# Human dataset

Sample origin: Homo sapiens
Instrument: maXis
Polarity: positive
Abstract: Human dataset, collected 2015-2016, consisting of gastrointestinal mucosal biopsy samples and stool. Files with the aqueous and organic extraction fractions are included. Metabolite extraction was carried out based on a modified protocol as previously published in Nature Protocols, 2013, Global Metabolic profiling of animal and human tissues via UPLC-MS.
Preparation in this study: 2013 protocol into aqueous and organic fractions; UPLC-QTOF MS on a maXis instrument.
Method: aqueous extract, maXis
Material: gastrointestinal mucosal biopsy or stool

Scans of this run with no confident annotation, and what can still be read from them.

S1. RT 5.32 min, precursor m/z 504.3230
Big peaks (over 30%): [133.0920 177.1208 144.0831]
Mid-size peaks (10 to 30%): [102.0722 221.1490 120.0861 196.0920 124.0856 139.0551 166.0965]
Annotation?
Fragments with one fitting formula: 166.0965 C8H12N3O+, 124.0856 C6H10N3+.

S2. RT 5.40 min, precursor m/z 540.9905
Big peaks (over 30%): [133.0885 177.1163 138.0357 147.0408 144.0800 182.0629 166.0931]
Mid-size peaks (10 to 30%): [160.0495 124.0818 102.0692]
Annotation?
Fragments with one fitting formula: 144.0800 C10H10N+.

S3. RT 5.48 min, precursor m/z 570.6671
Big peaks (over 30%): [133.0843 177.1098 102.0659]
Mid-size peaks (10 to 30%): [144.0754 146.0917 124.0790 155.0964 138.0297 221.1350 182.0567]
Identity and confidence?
Fragments with one fitting formula: 146.0917 C5H12N3O2+, 144.0754 C5H10N3O2+.

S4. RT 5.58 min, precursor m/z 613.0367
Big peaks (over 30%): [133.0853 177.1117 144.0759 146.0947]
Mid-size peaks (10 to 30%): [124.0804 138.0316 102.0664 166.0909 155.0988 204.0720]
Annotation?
Fragments with one fitting formula: 144.0759 C5H10N3O2+.

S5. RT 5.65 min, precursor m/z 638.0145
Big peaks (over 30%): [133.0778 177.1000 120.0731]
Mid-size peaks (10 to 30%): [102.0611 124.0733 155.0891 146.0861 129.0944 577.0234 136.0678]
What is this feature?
No confident match or formula.

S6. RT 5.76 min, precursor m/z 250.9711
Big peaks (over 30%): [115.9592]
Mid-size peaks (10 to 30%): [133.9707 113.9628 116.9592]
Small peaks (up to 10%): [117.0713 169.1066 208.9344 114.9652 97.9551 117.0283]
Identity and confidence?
Reads as inorganic or metal-containing ion. (p = 0.65)

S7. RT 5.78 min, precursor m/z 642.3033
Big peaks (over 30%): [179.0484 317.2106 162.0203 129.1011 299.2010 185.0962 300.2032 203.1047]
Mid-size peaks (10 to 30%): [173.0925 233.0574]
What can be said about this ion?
Candidate ion formulas, none certain: C30H48N3O10S+, score 0.13.

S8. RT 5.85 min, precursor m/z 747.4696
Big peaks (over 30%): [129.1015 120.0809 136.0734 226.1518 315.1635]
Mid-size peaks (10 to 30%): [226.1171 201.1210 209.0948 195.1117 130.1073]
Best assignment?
Fragments with one fitting formula: 120.0809 C8H10N+. Often a marker: 120.0809 (phenylalanine immonium); isomers are possible.

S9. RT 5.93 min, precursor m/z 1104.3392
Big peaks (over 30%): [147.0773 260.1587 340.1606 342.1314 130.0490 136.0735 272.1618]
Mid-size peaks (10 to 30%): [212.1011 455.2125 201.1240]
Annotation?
Fragments with one fitting formula: 130.0490 C5H8NO3+.

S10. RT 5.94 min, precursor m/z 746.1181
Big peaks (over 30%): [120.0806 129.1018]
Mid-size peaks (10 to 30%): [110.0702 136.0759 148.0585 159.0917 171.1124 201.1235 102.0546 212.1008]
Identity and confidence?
Fragments with one fitting formula: 136.0759 C8H10NO+, 120.0806 C8H10N+, 110.0702 C5H8N3+, 102.0546 C4H8NO2+. Often a marker: 136.0759 (tyrosine immonium), 120.0806 (phenylalanine immonium), 110.0702 (histidine immonium); isomers are possible.

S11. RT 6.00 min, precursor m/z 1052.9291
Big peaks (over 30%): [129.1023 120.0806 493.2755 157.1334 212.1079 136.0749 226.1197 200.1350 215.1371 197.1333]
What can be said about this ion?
Fragments with one fitting formula: 157.1334 C8H17N2O+, 120.0806 C8H10N+. Often a marker: 120.0806 (phenylalanine immonium); isomers are possible.

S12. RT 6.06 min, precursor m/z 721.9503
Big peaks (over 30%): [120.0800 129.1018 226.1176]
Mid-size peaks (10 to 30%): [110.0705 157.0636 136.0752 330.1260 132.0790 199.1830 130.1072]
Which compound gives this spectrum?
Fragments with one fitting formula: 120.0800 C8H10N+, 110.0705 C5H8N3+. Often a marker: 120.0800 (phenylalanine immonium), 110.0705 (histidine immonium); isomers are possible.

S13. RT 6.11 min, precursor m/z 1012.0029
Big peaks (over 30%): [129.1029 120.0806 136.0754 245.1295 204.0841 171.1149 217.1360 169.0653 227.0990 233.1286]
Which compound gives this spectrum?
Fragments with one fitting formula: 136.0754 C8H10NO+, 120.0806 C8H10N+. Often a marker: 136.0754 (tyrosine immonium), 120.0806 (phenylalanine immonium); isomers are possible.

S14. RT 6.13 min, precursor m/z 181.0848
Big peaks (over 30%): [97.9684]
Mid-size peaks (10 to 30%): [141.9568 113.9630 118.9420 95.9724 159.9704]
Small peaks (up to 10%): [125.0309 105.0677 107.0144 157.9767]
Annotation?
Ion formula probably C10H13O3+. Possibly formed in the source. Much of the strong signal is not assigned to this ion.

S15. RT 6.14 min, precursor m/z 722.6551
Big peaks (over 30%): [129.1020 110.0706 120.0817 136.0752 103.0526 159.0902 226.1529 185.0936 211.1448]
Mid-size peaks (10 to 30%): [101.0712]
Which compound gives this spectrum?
Fragments with one fitting formula: 159.0902 C10H11N2+, 110.0706 C5H8N3+, 101.0712 C4H9N2O+. Often a marker: 159.0902 (tryptophan immonium), 110.0706 (histidine immonium); isomers are possible.

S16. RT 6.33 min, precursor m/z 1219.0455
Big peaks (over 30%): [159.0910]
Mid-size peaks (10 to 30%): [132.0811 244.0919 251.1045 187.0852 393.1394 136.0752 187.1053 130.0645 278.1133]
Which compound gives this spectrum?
Fragments with one fitting formula: 159.0910 C10H11N2+, 132.0811 C9H10N+, 130.0645 C9H8N+. Often a marker: 159.0910 (tryptophan immonium), 130.0645 (indole methylene); isomers are possible.

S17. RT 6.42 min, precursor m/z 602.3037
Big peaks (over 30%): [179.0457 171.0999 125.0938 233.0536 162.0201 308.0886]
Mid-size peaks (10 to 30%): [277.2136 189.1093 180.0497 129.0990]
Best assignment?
Unknown.

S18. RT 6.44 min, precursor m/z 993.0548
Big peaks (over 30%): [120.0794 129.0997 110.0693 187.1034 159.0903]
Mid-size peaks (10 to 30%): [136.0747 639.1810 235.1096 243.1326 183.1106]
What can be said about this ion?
Fragments with one fitting formula: 159.0903 C10H11N2+, 120.0794 C8H10N+. Often a marker: 159.0903 (tryptophan immonium), 120.0794 (phenylalanine immonium); isomers are possible.

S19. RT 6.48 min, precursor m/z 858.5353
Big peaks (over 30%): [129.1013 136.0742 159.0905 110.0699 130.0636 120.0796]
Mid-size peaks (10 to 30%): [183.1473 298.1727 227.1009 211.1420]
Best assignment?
Fragments with one fitting formula: 159.0905 C10H11N2+, 120.0796 C8H10N+. Often a marker: 159.0905 (tryptophan immonium), 120.0796 (phenylalanine immonium); isomers are possible.

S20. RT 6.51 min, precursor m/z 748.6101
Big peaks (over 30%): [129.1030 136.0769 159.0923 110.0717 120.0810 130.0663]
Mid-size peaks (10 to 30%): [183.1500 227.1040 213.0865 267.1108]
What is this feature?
Fragments with one fitting formula: 120.0810 C8H10N+. Often a marker: 120.0810 (phenylalanine immonium); isomers are possible.

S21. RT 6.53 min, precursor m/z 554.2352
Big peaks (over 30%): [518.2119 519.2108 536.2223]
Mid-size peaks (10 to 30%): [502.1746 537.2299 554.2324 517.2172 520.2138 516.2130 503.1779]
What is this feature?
Ion formula probably C28H37NNaO9+. (p = 0.55).
Peak assignments: 554.2324: C28H37NNaO9+ precursor | 537.2299: C28H36NNaO8+• | 536.2223: C28H35NNaO8+ loss of H2O

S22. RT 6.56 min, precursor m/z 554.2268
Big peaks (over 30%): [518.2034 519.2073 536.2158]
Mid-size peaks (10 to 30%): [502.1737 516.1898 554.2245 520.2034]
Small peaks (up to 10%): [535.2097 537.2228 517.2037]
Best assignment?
Precursor loses H2O to 536.2158, 2 H2O to 518.2034.

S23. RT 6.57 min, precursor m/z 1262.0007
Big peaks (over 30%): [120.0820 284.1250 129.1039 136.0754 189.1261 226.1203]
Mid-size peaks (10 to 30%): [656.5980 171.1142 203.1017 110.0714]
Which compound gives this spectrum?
Fragments with one fitting formula: 136.0754 C8H10NO+. Often a marker: 136.0754 (tyrosine immonium); isomers are possible.

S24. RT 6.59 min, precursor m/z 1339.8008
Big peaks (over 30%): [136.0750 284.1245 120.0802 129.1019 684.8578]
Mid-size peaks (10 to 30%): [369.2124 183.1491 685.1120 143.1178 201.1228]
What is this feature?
Fragments with one fitting formula: 143.1178 C7H15N2O+, 120.0802 C8H10N+. Often a marker: 120.0802 (phenylalanine immonium); isomers are possible.

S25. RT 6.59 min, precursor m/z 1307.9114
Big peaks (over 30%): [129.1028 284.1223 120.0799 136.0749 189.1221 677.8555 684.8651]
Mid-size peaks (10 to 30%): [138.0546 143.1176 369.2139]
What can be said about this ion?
Fragments with one fitting formula: 143.1176 C7H15N2O+, 138.0546 C7H8NO2+, 120.0799 C8H10N+. Often a marker: 120.0799 (phenylalanine immonium); isomers are possible.

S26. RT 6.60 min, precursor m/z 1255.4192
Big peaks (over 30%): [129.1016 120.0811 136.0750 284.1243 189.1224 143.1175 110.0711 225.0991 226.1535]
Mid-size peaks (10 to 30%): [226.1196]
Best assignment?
Fragments with one fitting formula: 143.1175 C7H15N2O+, 120.0811 C8H10N+. Often a marker: 120.0811 (phenylalanine immonium); isomers are possible.

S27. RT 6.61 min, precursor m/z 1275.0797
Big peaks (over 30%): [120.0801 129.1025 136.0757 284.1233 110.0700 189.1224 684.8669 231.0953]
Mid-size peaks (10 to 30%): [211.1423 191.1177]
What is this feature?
Fragments with one fitting formula: 136.0757 C8H10NO+, 120.0801 C8H10N+, 110.0700 C5H8N3+. Often a marker: 136.0757 (tyrosine immonium), 120.0801 (phenylalanine immonium), 110.0700 (histidine immonium); isomers are possible.

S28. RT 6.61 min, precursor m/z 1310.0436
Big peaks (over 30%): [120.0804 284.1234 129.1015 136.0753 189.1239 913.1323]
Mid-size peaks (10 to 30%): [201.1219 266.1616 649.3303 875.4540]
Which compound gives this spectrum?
Fragments with one fitting formula: 136.0753 C8H10NO+, 120.0804 C8H10N+. Often a marker: 136.0753 (tyrosine immonium), 120.0804 (phenylalanine immonium); isomers are possible.

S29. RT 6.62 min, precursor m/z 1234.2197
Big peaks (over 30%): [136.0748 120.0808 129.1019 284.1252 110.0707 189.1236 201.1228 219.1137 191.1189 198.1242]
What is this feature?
Fragments with one fitting formula: 120.0808 C8H10N+, 110.0707 C5H8N3+. Often a marker: 120.0808 (phenylalanine immonium), 110.0707 (histidine immonium); isomers are possible.

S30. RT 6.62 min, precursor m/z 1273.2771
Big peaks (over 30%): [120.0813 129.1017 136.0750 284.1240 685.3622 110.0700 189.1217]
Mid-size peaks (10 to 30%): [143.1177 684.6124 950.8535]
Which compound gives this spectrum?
Fragments with one fitting formula: 143.1177 C7H15N2O+, 110.0700 C5H8N3+. Often a marker: 110.0700 (histidine immonium); isomers are possible.

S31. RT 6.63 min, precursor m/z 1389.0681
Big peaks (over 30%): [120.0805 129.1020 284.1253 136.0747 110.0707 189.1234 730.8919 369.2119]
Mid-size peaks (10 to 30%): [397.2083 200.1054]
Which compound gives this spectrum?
Fragments with one fitting formula: 120.0805 C8H10N+, 110.0707 C5H8N3+. Often a marker: 120.0805 (phenylalanine immonium), 110.0707 (histidine immonium); isomers are possible.

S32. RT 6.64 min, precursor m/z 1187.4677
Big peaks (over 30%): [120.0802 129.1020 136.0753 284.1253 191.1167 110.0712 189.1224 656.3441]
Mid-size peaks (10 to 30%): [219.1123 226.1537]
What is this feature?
Fragments with one fitting formula: 136.0753 C8H10NO+, 120.0802 C8H10N+. Often a marker: 136.0753 (tyrosine immonium), 120.0802 (phenylalanine immonium); isomers are possible.

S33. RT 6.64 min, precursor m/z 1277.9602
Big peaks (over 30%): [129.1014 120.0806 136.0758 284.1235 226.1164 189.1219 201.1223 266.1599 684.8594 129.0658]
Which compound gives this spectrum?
Fragments with one fitting formula: 136.0758 C8H10NO+, 120.0806 C8H10N+. Often a marker: 136.0758 (tyrosine immonium), 120.0806 (phenylalanine immonium); isomers are possible.

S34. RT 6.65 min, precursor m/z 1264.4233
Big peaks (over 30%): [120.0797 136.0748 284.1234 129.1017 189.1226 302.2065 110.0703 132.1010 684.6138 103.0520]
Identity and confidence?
Fragments with one fitting formula: 120.0797 C8H10N+, 110.0703 C5H8N3+. Often a marker: 120.0797 (phenylalanine immonium), 110.0703 (histidine immonium); isomers are possible.
